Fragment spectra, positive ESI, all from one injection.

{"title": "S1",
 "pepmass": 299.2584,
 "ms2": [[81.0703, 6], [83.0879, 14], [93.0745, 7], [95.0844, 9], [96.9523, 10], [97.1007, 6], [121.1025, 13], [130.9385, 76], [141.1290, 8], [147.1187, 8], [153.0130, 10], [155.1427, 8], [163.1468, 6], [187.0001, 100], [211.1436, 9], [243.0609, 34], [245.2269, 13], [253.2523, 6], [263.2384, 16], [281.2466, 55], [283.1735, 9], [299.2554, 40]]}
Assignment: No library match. Formula: undetermined. Neutral losses: 2 H2O to 263.2384, 3 H2O to 245.2269. Fragments with one fitting formula: 97.1007 C7H13+, 81.0703 C6H9+. RT = 253 s

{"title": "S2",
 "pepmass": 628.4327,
 "ms2": [[104.1067, 3, "C5H14NO+"], [146.9826, 1, "C2H5NaO4P+"], [423.3825, 1], [485.3430, 2], [569.3571, 31, "C29H55NaO7P+ (C3H9N lost)"], [587.4171, 3], [611.4865, 3], [628.4306, 100, "C32H64NNaO7P+ precursor"]]}
Assignment: Best ion formula, uncertain: C32H64NNaO7P+. Likely class: Glycerophospholipids. RT = 265 s

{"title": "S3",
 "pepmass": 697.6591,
 "ms2": [[184.0721, 5], [360.3228, 100, "C22H43NNaO+"], [512.4439, 6, "C32H59NNaO2+ (C12H27N lost)"], [513.4450, 13], [514.4490, 40], [637.4390, 10], [638.4404, 58], [697.6593, 7, "C44H86N2NaO2+ precursor"]]}
Assignment: Best ion formula, uncertain: C44H86N2NaO2+. RT = 275 s

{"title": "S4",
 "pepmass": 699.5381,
 "ms2": [[184.0727, 45, "C5H15NO4P+"], [264.2695, 2], [519.4957, 2], [640.4092, 3], [699.5447, 100, "C39H76N2O6P+ precursor"]]}
Assignment: Likely formula C39H75N2O6P ([M+H]+, ion C39H76N2O6P+). Likely class: Sphingolipids. RT = 288 s

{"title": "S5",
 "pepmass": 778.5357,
 "ms2": [[104.1074, 1, "C5H14NO+"], [184.0729, 25, "C5H15NO4P+"], [697.5262, 1], [776.0308, 1], [778.5381, 100, "C44H77NO8P+ precursor"]]}
Assignment: Likely the lipid PC 36:6 (C44H76NO8P, [M+H]+). RT = 309 s

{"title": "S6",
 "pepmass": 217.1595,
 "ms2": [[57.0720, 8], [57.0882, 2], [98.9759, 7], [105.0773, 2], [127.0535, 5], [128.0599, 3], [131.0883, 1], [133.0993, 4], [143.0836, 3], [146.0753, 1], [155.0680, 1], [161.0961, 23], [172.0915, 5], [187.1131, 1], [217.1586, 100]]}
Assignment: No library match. Formula: undetermined. Neutral losses: C4H8 to 161.0961. RT = 318 s

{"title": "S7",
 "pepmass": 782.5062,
 "ms2": [[184.0728, 56], [185.0761, 4], [186.0754, 4], [217.1606, 3], [219.1738, 16, "C15H23O+"], [260.1624, 9, "C14H23NNaO2+"], [303.1685, 4, "C13H29NaO4P+"], [346.1760, 6], [564.3438, 12], [599.4886, 2], [665.4756, 10], [697.5262, 2], [700.5000, 2], [723.4753, 3], [723.5390, 2], [724.5444, 15], [778.5480, 2], [780.0293, 4], [782.5090, 100, "C44H74NNaO7P+ precursor"]]}
Assignment: Best ion formula, uncertain: C44H74NNaO7P+. Another ion of the same compound would help confirm this. RT = 319 s

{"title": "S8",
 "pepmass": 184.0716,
 "ms2": [[56.0506, 2], [58.0695, 1], [60.0828, 3], [71.0743, 8], [80.9760, 3], [86.0970, 26, "C5H12N+ (H3PO4 lost)"], [98.9845, 18, "H4O4P+ (C5H11N lost)"], [104.1077, 2], [125.0000, 43, "C2H6O4P+ (C3H9N lost)"], [166.0629, 4, "C5H13NO3P+ (H2O lost)"], [184.0730, 100, "C5H15NO4P+ precursor"]]}
Assignment: [M]+ of C5H15NO4P; best candidate, uncertain: Phosphocholine, C[N+](C)(C)CCOP(=O)([O-])O. RT = 320 s.
Ranked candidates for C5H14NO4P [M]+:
- Phosphocholine, C[N+](C)(C)CCOP(=O)([O-])O, p=58%
- none of these, p=42%

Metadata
Species: Homo sapiens
Preparation in this study: Serum lipid extraction.
Method: LC-QTOF positive mode
Clinical group: benign multiple sclerosis
Material: serum
Dataset: Metabolomics Workbench ST000688 - GNPS - Biomarkers for different types of Multiple Scelerosis (MS) (BMS vs SPMS lipidomics)
